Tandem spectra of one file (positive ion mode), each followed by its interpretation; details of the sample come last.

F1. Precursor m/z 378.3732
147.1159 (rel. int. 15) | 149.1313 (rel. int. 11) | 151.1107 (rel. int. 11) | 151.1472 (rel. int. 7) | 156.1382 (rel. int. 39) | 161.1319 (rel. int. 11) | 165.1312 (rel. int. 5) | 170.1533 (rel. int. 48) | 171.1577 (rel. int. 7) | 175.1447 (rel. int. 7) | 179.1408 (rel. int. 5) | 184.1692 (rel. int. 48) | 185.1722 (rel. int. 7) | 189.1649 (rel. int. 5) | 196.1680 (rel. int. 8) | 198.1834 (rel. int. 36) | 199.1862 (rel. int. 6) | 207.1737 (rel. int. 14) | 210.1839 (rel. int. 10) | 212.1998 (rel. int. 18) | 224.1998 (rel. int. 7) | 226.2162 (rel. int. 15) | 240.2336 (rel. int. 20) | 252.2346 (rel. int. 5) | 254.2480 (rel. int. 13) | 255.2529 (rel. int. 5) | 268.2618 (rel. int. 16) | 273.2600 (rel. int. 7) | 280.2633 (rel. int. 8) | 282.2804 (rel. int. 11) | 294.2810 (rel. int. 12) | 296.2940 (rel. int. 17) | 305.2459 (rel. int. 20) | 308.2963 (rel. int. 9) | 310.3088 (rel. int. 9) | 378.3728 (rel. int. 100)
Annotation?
[M+H]+ of C25H47NO; a weak lead is N-heptyloctadeca-9,12-dienamide, CCCCCC=CCC=CCCCCCCCC(=O)NCCCCCCC or something close to it. Likely class: Fatty Acyls. Confidence 0.52. RT 5.7 min.
Fragment ions: m/z 378.3728 precursor; m/z 310.3088 C20H40NO+; m/z 296.2940 C19H38NO+; m/z 280.2633 C18H34NO+; m/z 268.2618 C17H34NO+; m/z 254.2480 C16H32NO+; m/z 226.2162 C14H28NO+; m/z 224.1998 C14H26NO+; m/z 212.1998 C13H26NO+; m/z 210.1839 C13H24NO+; m/z 207.1737 C14H23O+; m/z 184.1692 C11H22NO+; m/z 170.1533 C10H20NO+; m/z 161.1319 C12H17+; m/z 156.1382 C9H18NO+; m/z 151.1472 C11H19+; m/z 151.1107 C10H15O+; m/z 147.1159 C11H15+
Possible structures for C25H47NO [M+H]+ (probability): N-heptyloctadeca-9,12-dienamide, CCCCCC=CCC=CCCCCCCCC(=O)NCCCCCCC: 0.23; amylamine-C20:2, CCCCCC=CCC=CCCCCCCCCCC(=O)NCCCCC: 0.11; none of these: 0.66

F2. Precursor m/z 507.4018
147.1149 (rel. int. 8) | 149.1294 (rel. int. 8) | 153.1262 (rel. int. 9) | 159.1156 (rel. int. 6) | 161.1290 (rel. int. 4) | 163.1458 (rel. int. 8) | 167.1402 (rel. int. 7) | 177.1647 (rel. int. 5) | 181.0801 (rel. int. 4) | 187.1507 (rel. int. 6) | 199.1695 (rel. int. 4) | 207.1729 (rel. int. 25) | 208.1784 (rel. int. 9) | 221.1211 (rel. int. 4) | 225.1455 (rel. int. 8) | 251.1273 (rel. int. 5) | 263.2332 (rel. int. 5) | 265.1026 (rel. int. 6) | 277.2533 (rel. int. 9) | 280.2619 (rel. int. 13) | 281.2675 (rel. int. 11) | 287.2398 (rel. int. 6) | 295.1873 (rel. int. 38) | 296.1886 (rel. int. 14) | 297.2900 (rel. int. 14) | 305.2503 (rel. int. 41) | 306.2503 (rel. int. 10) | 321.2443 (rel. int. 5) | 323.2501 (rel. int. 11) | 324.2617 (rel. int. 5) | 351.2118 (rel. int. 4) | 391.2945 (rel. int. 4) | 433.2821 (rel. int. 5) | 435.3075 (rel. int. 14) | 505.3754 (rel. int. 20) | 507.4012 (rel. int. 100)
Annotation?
Ion formula probably C31H55O5+. This scan alone may not settle the call. RT 5.7 min.

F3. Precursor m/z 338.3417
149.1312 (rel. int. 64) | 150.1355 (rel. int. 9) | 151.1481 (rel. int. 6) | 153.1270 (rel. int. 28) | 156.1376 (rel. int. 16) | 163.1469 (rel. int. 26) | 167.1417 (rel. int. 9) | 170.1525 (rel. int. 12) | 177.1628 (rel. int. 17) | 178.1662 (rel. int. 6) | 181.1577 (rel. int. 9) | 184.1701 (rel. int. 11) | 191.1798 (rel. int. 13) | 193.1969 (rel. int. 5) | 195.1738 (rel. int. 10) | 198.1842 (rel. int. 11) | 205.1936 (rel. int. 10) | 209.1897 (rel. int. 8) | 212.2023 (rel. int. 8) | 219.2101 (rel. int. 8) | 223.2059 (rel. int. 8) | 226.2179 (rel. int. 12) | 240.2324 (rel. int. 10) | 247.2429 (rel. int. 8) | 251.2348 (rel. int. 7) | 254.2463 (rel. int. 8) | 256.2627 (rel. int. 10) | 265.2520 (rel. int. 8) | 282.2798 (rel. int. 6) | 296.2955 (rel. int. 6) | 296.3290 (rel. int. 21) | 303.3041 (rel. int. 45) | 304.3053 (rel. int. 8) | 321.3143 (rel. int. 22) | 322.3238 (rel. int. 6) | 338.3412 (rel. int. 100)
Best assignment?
Ion formula C22H44NO+; adduct and structure open. Confidence 1.00. RT 5.7 min.
Fragment ions: m/z 338.3412 precursor; m/z 321.3143 C22H41O+; m/z 303.3041 C22H39+; m/z 296.2955 C19H38NO+; m/z 282.2798 C18H36NO+; m/z 265.2520 C18H33O+; m/z 256.2627 C16H34NO+; m/z 254.2463 C16H32NO+; m/z 240.2324 C15H30NO+; m/z 223.2059 C15H27O+; m/z 209.1897 C14H25O+; m/z 198.1842 C12H24NO+; m/z 195.1738 C13H23O+; m/z 184.1701 C11H22NO+; m/z 181.1577 C12H21O+; m/z 177.1628 C13H21+; m/z 163.1469 C12H19+; m/z 156.1376 C9H18NO+; m/z 153.1270 C10H17O+; m/z 151.1481 C11H19+

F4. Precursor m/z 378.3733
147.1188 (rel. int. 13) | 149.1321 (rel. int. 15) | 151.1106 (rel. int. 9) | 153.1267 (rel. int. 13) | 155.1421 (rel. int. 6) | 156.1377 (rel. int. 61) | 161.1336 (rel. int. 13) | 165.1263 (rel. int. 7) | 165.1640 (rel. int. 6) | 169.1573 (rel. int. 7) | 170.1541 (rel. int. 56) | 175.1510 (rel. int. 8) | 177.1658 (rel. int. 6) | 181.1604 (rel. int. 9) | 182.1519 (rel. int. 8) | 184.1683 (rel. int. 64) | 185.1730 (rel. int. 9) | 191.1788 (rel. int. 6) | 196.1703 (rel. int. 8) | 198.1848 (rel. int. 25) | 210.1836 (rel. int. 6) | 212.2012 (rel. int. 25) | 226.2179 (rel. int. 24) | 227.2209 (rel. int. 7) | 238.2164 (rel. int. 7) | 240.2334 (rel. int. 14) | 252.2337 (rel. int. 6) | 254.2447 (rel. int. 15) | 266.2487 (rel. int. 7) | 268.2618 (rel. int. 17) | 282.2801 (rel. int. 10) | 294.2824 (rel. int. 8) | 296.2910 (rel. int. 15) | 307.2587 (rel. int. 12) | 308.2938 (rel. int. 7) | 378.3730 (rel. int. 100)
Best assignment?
[M+H]+ of C25H47NO; a weak lead is N-heptyloctadeca-9,12-dienamide, CCCCCC=CCC=CCCCCCCCC(=O)NCCCCCCC or something close to it. This scan alone may not settle the call. Confidence 0.60. RT 5.8 min.
Fragment ions: m/z 378.3730 precursor; m/z 308.2938 C20H38NO+; m/z 268.2618 C17H34NO+; m/z 238.2164 C15H28NO+; m/z 212.2012 C13H26NO+; m/z 198.1848 C12H24NO+; m/z 191.1788 C14H23+; m/z 184.1683 C11H22NO+; m/z 170.1541 C10H20NO+; m/z 165.1640 C12H21+; m/z 165.1263 C11H17O+; m/z 156.1377 C9H18NO+; m/z 155.1421 C10H19O+; m/z 153.1267 C10H17O+; m/z 151.1106 C10H15O+
Possible structures for C25H47NO [M+H]+ (probability): N-heptyloctadeca-9,12-dienamide, CCCCCC=CCC=CCCCCCCCC(=O)NCCCCCCC: 0.60; none of these: 0.40

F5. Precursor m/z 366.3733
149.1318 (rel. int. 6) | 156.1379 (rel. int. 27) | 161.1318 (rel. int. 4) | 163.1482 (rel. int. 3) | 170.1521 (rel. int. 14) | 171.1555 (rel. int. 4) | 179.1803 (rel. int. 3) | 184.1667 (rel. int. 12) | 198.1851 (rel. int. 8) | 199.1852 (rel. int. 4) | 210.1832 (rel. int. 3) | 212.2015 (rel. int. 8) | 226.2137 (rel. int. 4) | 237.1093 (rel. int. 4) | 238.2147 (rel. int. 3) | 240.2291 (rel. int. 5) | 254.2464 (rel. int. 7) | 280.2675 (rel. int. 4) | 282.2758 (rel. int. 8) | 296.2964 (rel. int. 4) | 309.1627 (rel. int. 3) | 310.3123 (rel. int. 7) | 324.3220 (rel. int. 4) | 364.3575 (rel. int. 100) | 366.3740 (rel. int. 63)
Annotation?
Ion formula C24H48NO+; adduct and structure open. RT 5.9 min.

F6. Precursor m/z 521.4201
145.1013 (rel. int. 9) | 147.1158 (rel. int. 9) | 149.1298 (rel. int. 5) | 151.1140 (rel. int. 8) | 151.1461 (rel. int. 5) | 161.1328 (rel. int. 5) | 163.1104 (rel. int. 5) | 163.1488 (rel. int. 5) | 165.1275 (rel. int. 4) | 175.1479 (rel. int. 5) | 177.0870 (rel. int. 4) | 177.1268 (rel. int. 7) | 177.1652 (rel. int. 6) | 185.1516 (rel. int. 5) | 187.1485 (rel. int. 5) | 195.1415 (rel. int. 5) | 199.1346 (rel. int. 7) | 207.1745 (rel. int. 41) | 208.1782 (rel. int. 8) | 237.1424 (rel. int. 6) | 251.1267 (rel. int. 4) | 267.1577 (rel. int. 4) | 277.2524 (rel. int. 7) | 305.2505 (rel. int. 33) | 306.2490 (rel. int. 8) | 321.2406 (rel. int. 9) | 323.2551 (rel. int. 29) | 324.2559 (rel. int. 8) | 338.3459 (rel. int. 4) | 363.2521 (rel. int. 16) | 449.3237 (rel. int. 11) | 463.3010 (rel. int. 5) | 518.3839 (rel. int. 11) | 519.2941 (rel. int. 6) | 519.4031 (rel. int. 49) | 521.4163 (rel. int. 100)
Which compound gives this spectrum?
Ion formula probably C32H57O5+. RT 5.9 min.

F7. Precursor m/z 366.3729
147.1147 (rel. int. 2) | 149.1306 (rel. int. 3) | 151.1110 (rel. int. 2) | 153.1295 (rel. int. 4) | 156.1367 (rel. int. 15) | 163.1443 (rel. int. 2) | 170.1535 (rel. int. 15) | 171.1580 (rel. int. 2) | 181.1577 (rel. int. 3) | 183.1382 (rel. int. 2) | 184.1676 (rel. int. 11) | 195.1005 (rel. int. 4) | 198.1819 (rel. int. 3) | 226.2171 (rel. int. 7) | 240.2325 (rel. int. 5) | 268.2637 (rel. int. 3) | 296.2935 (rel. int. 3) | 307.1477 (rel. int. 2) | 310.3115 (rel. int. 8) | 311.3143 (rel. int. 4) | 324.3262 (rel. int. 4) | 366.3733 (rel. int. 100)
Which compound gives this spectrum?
Ion formula C24H48NO+; adduct and structure open. This scan alone may not settle the call. RT 5.9 min.

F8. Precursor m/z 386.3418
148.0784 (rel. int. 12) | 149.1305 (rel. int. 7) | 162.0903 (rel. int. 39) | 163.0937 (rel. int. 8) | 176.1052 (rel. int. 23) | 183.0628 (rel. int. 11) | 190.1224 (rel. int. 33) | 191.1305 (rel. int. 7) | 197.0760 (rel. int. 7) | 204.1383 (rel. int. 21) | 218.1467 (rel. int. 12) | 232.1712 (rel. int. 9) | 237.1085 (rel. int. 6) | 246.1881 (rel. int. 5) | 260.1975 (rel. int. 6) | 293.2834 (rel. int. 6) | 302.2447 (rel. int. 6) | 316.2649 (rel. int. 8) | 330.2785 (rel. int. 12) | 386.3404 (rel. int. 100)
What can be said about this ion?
Likely formula C26H43NO ([M+H]+, ion C26H44NO+). RT 6.0 min.

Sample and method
MS platform: maXis
Study design: Synthetic mixtures of acyl esters were made by esterification with fatty acids of different chain lengths and analysed by LC-MS/MS to create reference MS/MS spectra. These spectra support reverse metabolomics searches of public data. No biological comparison is designed.
Preparation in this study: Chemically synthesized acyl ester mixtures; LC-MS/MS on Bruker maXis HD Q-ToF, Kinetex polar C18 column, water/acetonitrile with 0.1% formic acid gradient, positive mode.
Material: synthetic acyl ester mixture with fatty acid C20:1
Method: LC-MS/MS, maXis Q-ToF, positive mode
Run type: standard
Project: Synthetic mixtures of acyl esters
Accession: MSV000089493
